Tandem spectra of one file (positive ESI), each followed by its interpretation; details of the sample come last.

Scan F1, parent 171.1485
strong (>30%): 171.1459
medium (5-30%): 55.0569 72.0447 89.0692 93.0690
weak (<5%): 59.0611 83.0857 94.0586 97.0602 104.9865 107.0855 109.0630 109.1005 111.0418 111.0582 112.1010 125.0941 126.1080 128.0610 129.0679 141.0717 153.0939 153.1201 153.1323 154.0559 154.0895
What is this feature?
Low-mass fragments fit 109.1005 C8H13+, 83.0857 C6H11+, 72.0447 C3H6NO+, 59.0611 C2H7N2+. Eluted at 0.1 min.

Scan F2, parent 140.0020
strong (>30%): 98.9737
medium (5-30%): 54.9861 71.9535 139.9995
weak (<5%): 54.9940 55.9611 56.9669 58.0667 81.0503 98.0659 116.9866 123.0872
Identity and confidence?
Reads as inorganic or metal-containing ion. Eluted at 0.1 min.

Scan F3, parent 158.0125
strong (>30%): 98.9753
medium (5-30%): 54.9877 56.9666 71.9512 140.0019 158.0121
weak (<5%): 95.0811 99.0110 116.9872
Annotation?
Reads as inorganic or metal-containing ion. Eluted at 0.1 min.

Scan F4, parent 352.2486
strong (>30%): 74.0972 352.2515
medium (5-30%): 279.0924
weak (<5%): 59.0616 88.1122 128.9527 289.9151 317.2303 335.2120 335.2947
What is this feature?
Low-mass fragments fit 74.0972 C4H12N+. Formula candidates: C20H34NO4+, score 0.60. Eluted at 0.2 min.

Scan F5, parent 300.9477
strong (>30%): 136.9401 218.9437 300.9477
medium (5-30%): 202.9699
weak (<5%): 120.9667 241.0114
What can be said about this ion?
Reads as inorganic or metal-containing ion. Eluted at 0.4 min.

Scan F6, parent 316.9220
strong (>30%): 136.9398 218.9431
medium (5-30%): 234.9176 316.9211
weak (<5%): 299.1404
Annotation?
Reads as salt cluster ion (C4H9O8PNaK2+). Eluted at 0.4 min.

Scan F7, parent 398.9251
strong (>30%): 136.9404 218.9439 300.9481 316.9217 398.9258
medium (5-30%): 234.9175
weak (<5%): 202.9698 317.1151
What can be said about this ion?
Reads as inorganic or metal-containing ion. Eluted at 0.4 min.

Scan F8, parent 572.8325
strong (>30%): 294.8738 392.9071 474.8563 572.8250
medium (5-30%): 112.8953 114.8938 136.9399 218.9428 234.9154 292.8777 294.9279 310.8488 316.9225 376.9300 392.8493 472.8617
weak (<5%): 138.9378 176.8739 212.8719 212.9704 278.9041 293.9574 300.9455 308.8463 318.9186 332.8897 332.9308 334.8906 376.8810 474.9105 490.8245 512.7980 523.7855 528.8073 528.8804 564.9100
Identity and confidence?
Reads as inorganic or metal-containing ion. Eluted at 0.4 min.

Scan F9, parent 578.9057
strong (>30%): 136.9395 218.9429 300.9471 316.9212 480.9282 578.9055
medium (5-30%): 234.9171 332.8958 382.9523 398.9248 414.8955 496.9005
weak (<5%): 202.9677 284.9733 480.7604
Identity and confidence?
Reads as inorganic or metal-containing ion. Eluted at 0.4 min.

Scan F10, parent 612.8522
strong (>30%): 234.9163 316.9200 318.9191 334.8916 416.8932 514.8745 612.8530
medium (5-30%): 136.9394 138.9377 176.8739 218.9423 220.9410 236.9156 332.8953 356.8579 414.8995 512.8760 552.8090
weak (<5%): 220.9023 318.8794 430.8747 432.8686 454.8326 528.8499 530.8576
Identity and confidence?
Reads as inorganic or metal-containing ion. Eluted at 0.4 min.

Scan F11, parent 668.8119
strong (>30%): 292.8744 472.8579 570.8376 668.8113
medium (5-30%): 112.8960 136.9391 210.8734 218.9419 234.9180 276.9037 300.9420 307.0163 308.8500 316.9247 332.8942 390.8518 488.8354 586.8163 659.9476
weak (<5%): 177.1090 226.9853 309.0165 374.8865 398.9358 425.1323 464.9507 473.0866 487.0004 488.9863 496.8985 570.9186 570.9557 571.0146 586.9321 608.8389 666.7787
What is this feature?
Reads as inorganic or metal-containing ion. Eluted at 0.4 min.

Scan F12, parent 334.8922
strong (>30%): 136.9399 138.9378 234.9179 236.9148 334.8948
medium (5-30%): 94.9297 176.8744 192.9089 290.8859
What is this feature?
Reads as inorganic or metal-containing ion. Eluted at 0.5 min.

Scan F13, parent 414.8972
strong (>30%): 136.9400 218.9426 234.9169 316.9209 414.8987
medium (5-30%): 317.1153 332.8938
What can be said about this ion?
Reads as inorganic or metal-containing ion. Eluted at 0.5 min.

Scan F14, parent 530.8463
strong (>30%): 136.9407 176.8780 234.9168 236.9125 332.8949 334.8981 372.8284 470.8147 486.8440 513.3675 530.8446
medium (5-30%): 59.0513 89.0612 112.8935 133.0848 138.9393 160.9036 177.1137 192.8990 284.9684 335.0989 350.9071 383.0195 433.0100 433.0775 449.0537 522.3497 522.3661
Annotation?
Reads as inorganic or metal-containing ion. Eluted at 0.5 min.

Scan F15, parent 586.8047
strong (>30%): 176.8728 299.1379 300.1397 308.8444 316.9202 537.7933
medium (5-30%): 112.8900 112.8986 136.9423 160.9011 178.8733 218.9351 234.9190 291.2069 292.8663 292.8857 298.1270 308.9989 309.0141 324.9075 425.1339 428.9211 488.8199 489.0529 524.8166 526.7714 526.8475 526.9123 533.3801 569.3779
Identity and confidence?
Reads as inorganic or metal-containing ion. Eluted at 0.5 min.

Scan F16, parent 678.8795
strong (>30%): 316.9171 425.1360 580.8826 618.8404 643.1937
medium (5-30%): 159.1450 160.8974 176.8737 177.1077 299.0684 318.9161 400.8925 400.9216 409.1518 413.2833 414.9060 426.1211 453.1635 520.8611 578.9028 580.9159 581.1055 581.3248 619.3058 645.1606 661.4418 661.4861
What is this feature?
Reads as inorganic or metal-containing ion. This scan alone may not settle the call. Eluted at 0.5 min.

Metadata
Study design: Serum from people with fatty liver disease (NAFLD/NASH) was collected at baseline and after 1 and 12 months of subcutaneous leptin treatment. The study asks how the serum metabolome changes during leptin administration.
Sample metadata: method: positive mode QTOF; run type: pooled QC
Data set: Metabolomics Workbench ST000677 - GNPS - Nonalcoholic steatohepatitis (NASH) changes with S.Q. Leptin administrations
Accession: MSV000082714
